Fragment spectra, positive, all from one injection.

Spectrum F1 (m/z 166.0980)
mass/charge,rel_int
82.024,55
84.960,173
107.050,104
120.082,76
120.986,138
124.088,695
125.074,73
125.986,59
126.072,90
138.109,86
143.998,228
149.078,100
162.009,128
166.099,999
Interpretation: Ion formula probably C8H12N3O+. A better scan would help confirm this. Retention 349 s.

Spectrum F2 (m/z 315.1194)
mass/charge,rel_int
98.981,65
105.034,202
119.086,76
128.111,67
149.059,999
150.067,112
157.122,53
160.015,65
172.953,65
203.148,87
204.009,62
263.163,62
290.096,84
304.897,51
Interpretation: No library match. Formula candidates: C13H19N2O7+ (score 0.15, explains 55%); C11H24O8P+ (score 0.09, explains 59%). Small ions: 119.086 C9H11+. Retention 353 s.

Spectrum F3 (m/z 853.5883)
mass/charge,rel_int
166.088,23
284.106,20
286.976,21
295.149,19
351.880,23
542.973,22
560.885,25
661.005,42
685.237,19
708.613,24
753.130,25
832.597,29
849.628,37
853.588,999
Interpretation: Composition C42H86NaO15+; not identified further. This ion alone may not settle the call. Retention 356 s.

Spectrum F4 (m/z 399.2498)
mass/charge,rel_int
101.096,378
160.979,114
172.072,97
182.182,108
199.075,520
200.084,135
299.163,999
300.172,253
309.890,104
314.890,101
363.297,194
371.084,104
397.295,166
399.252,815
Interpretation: Tentatively Tri(butoxyethyl)phosphate, CCCCOCCOP(=O)(OCCOCCCC)OCCOCCCC (C18H39O7P, [M+H]+). Retention 357 s.

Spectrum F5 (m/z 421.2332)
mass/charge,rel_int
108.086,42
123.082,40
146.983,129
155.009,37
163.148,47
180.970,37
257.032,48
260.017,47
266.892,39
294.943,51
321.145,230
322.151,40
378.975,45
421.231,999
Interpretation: Tentatively Tri(butoxyethyl)phosphate, CCCCOCCOP(=O)(OCCOCCCC)OCCOCCCC (C18H39O7P, [M+Na]+). Retention 358 s.

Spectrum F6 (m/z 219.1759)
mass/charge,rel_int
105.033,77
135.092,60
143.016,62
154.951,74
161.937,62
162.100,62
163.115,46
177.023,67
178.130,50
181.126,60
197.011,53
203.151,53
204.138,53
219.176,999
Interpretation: Ion formula probably C15H23O+. A better scan would help confirm this. Retention 358 s.

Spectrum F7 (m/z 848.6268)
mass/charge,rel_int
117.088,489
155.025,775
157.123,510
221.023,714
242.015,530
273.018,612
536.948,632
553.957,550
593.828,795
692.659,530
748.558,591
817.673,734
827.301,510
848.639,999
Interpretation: Ion formula probably C42H90NO15+. This ion alone may not settle the call. Some main peaks are unassigned, so the spectrum may be mixed. Retention 358 s.

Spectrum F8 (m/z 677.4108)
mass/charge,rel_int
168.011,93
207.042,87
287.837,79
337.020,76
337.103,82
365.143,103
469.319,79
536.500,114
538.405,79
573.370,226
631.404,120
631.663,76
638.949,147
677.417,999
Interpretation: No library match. No confident formula. Mass differences fit CH2O2 to 631.404. Retention 363 s.

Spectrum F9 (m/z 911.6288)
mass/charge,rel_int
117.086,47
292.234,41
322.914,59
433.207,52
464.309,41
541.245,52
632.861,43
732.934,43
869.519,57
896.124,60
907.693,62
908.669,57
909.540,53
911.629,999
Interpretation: Composition C45H92NaO16+; not identified further. This ion alone may not settle the call. Retention 372 s.

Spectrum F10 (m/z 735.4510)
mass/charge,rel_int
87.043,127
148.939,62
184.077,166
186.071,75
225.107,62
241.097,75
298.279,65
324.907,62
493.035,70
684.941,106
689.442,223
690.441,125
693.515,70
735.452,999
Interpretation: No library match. No confident formula. Mass differences fit CH2O2 to 689.442. Small ions: 87.043 C4H7O2+. Retention 377 s.

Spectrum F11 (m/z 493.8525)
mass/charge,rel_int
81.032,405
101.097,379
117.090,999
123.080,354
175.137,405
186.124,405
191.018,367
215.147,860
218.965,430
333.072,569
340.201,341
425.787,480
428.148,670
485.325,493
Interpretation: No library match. No confident formula. Mass differences fit C5H8 to 425.787. Small ions: 101.097 C6H13O+. Retention 385 s.

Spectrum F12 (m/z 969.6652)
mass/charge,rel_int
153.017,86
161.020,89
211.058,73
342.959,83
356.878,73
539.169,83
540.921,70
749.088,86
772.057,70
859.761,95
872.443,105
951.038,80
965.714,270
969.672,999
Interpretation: Composition C48H98NaO17+; not identified further. This ion alone may not settle the call. Retention 385 s.

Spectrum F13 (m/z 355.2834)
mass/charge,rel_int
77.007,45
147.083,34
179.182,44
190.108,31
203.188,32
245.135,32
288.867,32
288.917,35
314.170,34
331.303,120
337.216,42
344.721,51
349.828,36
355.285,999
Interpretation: Ion formula probably C21H39O4+. A better scan would help confirm this. Retention 394 s.

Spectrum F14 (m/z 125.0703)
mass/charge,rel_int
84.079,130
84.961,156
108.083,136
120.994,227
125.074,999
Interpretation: Ion formula probably C6H9N2O+. A better scan would help confirm this. Retention 409 s.

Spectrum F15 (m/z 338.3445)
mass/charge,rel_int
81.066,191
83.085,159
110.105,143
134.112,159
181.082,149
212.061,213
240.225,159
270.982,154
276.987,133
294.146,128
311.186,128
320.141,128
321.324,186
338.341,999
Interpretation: Ion formula probably C22H44NO+. A better scan would help confirm this. Retention 420 s.

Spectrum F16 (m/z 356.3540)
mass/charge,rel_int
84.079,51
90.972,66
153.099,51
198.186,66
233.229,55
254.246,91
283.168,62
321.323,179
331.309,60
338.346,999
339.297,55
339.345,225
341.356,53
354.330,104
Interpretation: Ion formula probably C22H46NO2+. Retention 420 s.

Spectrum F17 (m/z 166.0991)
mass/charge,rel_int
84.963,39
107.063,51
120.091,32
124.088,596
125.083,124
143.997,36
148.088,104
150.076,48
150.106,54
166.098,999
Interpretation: Ion C8H12N3O+, likely [M+H]+ of C8H11N3O; structure open. Retention 422 s.

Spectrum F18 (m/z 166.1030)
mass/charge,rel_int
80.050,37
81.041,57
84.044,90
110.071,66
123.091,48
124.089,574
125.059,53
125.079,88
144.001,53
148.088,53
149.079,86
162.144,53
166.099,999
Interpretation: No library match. No confident formula. Retention 433 s.

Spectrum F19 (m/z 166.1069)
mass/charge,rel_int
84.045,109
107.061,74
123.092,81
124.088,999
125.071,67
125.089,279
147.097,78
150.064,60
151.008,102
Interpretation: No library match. No confident formula. Retention 439 s.

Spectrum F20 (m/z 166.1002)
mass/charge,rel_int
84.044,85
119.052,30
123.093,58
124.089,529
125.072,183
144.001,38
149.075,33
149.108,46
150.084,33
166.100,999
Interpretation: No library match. No confident formula. Mass differences fit C2H2O to 124.089. Small ions: 125.072 C6H9N2O+, 123.093 C7H11N2+. Retention 442 s.

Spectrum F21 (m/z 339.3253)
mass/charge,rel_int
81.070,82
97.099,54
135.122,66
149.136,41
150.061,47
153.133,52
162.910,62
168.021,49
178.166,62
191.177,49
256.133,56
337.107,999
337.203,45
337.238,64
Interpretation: Composition C22H43O2+; not identified further. A better scan would help confirm this. Some main peaks are unassigned, so the spectrum may be mixed. Retention 447 s.

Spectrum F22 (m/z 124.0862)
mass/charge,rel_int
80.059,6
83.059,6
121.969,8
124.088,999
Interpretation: Composition C6H10N3+; not identified further. A better scan would help confirm this. Retention 453 s.

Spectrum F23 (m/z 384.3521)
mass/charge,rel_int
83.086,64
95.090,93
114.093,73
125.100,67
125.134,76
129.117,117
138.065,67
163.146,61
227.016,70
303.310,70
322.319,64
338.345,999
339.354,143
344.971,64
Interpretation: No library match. No confident formula. Mass differences fit CH2O2 to 338.345. Small ions: 83.086 C6H11+. Retention 456 s.

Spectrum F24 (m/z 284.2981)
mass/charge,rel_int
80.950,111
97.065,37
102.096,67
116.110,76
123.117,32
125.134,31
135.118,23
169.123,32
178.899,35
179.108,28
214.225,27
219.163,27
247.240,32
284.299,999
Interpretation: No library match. No confident formula. Retention 457 s.

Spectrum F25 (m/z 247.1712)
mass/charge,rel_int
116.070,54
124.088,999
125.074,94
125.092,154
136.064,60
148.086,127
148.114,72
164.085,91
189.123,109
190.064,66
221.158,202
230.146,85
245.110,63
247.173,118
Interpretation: Ion formula probably C16H23O2+. A better scan would help confirm this. (p = 0.85). Retention 481 s.

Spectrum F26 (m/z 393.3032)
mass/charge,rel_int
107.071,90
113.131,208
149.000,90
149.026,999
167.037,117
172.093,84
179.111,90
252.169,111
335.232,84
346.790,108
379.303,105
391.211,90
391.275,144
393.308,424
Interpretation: Ion formula probably C24H41O4+. A better scan would help confirm this. Some main peaks are unassigned, so the spectrum may be mixed. Retention 493 s.

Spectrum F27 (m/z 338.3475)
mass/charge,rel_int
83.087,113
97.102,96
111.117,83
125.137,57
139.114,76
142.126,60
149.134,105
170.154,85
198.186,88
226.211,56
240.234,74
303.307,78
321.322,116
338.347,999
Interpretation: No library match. No confident formula. Mass differences fit NH3 to 321.322. Small ions: 111.117 C8H15+, 97.102 C7H13+. Retention 497 s.

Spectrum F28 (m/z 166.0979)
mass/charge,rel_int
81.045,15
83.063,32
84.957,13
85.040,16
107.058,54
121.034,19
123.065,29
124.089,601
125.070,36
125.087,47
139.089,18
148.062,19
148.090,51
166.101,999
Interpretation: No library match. Formula candidates: C8H12N3O+ (score 0.64, explains 42%). If right, neutral C8H11N3O, [M+H]+. Retention 499 s.

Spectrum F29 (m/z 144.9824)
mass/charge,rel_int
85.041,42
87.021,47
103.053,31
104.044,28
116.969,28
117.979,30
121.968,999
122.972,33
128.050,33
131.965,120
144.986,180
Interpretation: Likely inorganic or metal-containing ion. (p = 0.80). Retention 501 s.

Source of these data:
Mass spectrometer: impact
Method: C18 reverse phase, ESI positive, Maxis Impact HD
Run type: blank
Study: Malawi Legume Study
Repository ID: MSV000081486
